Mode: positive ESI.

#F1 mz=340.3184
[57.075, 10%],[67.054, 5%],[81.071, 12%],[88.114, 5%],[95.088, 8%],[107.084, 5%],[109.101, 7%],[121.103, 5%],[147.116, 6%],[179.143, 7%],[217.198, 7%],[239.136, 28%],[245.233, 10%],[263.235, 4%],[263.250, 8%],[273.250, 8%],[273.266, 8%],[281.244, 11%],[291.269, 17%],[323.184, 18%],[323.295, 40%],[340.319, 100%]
Tentative composition C21H42NO2+. A better scan would help confirm this. Retention time: 303 s.

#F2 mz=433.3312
[57.074, 5%],[71.088, 11%],[85.102, 15%] = C6H13+,[85.111, 4%],[99.121, 2%],[119.085, 2%] = C9H11+,[120.099, 1%],[121.033, 3%],[127.149, 8%] = C9H19+,[141.163, 10%] = C10H21+,[149.023, 48%] = C8H5O3+,[167.032, 2%],[275.170, 6%],[289.180, 9%] = C18H25O3+ loss of C9H20O,[293.172, 11%],[307.181, 1%],[416.213, 2%],[416.263, 2%],[433.333, 100%] = C27H45O4+ (precursor)
Tentative composition C27H45O4+. The call may need more than this one scan. Confidence 0.69. Retention time: 304 s.
Possible structures for C27H44O4 [M+H]+ (probability): 0.16 2-O-decyl 1-O-nonyl benzene-1,2-dicarboxylate, CCCCCCCCCCOC(=O)c1ccccc1C(=O)OCCCCCCCCC; 0.10 CC(C)CCCCCCCOC(=O)c1ccccc1C(=O)OCCCCCCC(C)C; 0.74 something else

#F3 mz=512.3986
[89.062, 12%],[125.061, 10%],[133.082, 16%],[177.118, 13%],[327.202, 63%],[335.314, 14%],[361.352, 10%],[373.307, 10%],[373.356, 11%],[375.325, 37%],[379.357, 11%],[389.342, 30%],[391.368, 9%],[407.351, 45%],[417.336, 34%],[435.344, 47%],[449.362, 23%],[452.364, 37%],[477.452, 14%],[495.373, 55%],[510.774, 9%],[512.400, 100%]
Losses from the precursor: NH3 to 495.373. Low-mass fragments fit 125.061 C7H9O2+. Retention time: 302 s.

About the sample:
Method: positive mode
Run type: pooled QC
Study: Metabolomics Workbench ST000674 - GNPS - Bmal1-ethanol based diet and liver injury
Tags: Metabolomics Workbench, ST000674, MS analysis
MassIVE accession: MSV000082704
